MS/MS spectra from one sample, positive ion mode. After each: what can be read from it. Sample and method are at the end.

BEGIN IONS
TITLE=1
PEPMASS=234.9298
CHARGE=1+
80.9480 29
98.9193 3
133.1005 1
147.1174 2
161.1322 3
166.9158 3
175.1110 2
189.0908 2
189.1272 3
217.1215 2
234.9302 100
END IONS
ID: No confident formula. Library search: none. Eluted at 0.6 min.

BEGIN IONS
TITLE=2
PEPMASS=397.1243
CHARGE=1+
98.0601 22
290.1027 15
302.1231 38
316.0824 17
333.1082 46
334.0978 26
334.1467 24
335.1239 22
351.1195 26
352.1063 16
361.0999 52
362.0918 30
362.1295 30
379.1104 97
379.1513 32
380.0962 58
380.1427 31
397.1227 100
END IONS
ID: Losses from the precursor: CH2O2 to 351.1195, CH2O2 + H2O to 333.1082. Small ions: 98.0601 C5H8NO+. No confident formula. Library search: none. Eluted at 1.1 min.

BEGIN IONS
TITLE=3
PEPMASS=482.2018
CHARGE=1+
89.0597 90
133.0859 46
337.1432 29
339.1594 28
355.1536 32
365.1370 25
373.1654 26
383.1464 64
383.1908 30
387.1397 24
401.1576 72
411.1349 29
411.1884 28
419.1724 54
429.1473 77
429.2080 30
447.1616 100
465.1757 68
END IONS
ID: Losses from the precursor: NH3 to 465.1757. Fragment formulas: 465.1757 C23H29O10+, 133.0859 C6H13O3+, 89.0597 C4H9O2+. Ion formula C23H32NO10+; adduct and structure open. Confidence 0.99. Eluted at 5.2 min.

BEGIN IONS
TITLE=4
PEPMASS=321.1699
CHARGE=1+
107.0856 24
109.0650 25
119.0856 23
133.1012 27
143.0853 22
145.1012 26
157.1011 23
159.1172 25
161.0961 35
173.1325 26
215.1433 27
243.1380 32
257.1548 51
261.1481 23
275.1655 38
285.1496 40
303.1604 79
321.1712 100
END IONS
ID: Losses from the precursor: H2O to 303.1604, 2 H2O to 285.1496, CH2O2 to 275.1655, CH2O2 + H2O to 257.1548. Assigned ions: 285.1496 C18H21O3+, 243.1380 C16H19O2+, 215.1433 C15H19O+, 173.1325 C13H17+, 161.0961 C11H13O+, 133.1012 C10H13+. C18H25O5+; most likely C18H24O5 as [M+H]+. No structure assigned. Confidence 0.89. Eluted at 6.8 min.

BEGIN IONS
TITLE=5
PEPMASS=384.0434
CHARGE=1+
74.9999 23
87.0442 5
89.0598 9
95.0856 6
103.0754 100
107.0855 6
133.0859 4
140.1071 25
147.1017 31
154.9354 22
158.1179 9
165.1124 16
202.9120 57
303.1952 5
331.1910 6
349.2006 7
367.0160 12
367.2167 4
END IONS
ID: Losses from the precursor: NH3 to 367.0160. Small ions: 147.1017 C7H15O3+, 140.1071 C8H14NO+, 103.0754 C5H11O2+. No confident formula. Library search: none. Eluted at 8.2 min.

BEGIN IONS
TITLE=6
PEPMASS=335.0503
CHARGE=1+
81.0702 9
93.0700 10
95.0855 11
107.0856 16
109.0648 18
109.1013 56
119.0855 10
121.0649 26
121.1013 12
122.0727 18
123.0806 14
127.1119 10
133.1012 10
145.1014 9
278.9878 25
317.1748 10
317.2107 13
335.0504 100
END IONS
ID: Losses from the precursor: C4H8 to 278.9878. Tentative formulas, best first: C14H16BrN4O+ (91% of fragment height); C17H16ClO3S+ (91% of fragment height). Top candidate: [M+H]+ of C14H15BrN4O. Under C14H16BrN4O+: fragments: 278.9878 C10H8BrN4O+, 123.0806 C8H11O+, 121.0649 C8H9O+, 109.1013 C8H13+, 109.0648 C7H9O+, 107.0856 C8H11+. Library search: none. Eluted at 9.0 min.

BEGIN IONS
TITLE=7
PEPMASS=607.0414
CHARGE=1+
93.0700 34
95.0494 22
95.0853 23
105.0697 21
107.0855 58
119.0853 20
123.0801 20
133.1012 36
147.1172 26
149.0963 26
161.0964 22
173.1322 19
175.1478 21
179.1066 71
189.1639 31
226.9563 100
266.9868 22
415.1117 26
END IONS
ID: Small ions: 133.1012 C10H13+, 107.0855 C8H11+, 93.0700 C7H9+. No confident formula. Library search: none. Eluted at 9.8 min.

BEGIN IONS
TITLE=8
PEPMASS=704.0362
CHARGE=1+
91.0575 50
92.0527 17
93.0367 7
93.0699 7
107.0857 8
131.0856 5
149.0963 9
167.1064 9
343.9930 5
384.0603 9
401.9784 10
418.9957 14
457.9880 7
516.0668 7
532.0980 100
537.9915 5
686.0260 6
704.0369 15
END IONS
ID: Small ions: 149.0963 C10H13O+, 107.0857 C8H11+, 93.0699 C7H9+. No confident formula. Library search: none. Eluted at 10.1 min.

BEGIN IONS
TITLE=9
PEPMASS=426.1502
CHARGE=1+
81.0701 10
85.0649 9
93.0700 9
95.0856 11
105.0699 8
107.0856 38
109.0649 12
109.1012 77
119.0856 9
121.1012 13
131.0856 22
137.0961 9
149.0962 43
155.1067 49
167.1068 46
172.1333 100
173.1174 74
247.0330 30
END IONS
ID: Small ions: 173.1174 C9H17O3+, 172.1333 C9H18NO2+, 109.1012 C8H13+. Tentative formulas, best first: C18H24N3O9+ (100% of fragment height); C27H21FNO3+ (92% of fragment height). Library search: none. Eluted at 10.3 min.

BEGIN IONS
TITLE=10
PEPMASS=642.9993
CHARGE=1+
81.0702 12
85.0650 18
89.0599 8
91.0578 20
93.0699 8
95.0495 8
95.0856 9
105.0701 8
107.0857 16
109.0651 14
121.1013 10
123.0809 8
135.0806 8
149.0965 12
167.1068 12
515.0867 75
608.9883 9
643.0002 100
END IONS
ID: Small ions: 109.0651 C7H9O+, 107.0857 C8H11+, 85.0650 C5H9O+. No confident formula. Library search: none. Eluted at 10.3 min.

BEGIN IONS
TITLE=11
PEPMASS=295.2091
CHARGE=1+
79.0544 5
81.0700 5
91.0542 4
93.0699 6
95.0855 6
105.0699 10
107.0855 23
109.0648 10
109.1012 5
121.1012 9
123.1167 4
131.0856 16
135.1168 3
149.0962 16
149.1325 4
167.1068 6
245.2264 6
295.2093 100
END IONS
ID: Small ions: 149.0962 C10H13O+, 109.0648 C7H9O+, 107.0855 C8H11+. Tentative formulas, best first: C18H31OS+ (92% of fragment height). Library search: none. Eluted at 10.5 min.

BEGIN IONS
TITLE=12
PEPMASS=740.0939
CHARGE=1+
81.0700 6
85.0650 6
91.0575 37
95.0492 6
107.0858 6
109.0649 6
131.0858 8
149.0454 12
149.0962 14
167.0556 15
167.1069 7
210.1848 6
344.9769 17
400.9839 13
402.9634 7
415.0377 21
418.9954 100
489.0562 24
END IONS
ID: Small ions: 149.0962 C10H13O+, 149.0454 C6H5N4O+, 131.0858 C10H11+. No confident formula. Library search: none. Eluted at 10.7 min.

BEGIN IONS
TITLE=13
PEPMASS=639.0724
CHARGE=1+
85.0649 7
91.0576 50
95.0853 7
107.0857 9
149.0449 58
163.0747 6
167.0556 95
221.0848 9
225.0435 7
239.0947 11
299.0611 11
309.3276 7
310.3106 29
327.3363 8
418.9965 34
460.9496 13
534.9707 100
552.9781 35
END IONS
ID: Small ions: 149.0449 C5H9O5+, 107.0857 C8H11+, 95.0853 C7H11+. No confident formula. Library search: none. Eluted at 11.4 min.

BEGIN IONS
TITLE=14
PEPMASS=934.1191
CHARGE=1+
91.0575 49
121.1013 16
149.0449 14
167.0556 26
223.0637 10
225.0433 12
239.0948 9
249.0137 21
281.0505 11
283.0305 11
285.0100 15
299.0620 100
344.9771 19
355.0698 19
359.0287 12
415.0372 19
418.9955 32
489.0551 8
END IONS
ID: Small ions: 149.0449 C5H9O5+, 121.1013 C9H13+. No confident formula. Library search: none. Eluted at 11.5 min.

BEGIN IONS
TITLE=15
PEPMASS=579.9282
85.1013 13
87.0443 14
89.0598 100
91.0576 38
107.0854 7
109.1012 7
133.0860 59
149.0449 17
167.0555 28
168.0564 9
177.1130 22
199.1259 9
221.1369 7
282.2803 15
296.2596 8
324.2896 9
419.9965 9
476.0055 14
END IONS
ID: Small ions: 149.0449 C5H9O5+, 133.0860 C6H13O3+, 89.0598 C4H9O2+. Commonly read as 133.0860 (polyethylene glycol unit), 89.0598 (polyethylene glycol unit), though other structures fit. No confident formula. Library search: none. Eluted at 11.8 min.

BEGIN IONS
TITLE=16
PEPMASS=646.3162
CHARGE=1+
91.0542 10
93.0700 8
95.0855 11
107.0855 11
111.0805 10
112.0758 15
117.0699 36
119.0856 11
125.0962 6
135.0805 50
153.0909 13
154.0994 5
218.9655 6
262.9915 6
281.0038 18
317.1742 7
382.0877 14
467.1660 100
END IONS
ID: Small ions: 135.0805 C9H11O+, 117.0699 C9H9+, 112.0758 C6H10NO+. No confident formula. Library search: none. Eluted at 12.3 min.

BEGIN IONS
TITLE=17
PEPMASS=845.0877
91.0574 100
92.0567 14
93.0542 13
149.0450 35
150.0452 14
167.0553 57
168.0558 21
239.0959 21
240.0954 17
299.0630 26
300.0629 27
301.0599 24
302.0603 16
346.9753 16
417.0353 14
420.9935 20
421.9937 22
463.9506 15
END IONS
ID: Small ions: 93.0542 C3H9O3+. No confident formula. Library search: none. Eluted at 12.5 min.

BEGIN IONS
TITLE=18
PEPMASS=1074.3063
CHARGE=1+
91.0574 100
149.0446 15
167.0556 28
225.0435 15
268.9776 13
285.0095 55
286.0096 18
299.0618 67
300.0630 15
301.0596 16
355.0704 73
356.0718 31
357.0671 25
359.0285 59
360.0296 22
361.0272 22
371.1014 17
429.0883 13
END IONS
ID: Likely siloxane background ion. Confidence 0.95. Eluted at 12.6 min.

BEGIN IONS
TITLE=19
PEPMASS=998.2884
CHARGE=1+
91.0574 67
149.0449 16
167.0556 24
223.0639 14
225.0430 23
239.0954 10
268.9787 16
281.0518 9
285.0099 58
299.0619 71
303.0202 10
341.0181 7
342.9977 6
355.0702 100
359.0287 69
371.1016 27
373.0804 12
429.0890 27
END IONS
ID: Likely siloxane background ion. Confidence 0.95. Eluted at 12.7 min.

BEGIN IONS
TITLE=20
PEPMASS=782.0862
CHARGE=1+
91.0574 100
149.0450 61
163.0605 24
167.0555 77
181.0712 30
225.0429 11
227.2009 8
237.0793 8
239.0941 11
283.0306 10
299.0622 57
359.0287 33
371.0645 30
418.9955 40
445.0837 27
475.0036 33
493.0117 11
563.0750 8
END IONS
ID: Likely siloxane background ion. Confidence 0.95. Eluted at 12.7 min.

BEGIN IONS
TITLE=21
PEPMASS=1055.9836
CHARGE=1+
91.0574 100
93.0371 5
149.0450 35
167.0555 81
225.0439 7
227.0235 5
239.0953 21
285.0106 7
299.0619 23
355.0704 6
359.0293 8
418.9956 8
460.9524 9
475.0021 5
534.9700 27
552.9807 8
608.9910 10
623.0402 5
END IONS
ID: Likely siloxane background ion. Confidence 0.95. Eluted at 13.0 min.

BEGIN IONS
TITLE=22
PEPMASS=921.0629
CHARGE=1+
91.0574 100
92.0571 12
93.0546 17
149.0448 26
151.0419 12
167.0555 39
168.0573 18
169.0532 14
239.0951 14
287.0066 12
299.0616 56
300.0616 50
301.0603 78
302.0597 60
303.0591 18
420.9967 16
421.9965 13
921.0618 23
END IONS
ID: Small ions: 149.0448 C5H9O5+, 93.0546 C3H9O3+. No confident formula. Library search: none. Eluted at 13.1 min.

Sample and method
Source given for the study: environmental samples
MS platform: Q Exactive
Study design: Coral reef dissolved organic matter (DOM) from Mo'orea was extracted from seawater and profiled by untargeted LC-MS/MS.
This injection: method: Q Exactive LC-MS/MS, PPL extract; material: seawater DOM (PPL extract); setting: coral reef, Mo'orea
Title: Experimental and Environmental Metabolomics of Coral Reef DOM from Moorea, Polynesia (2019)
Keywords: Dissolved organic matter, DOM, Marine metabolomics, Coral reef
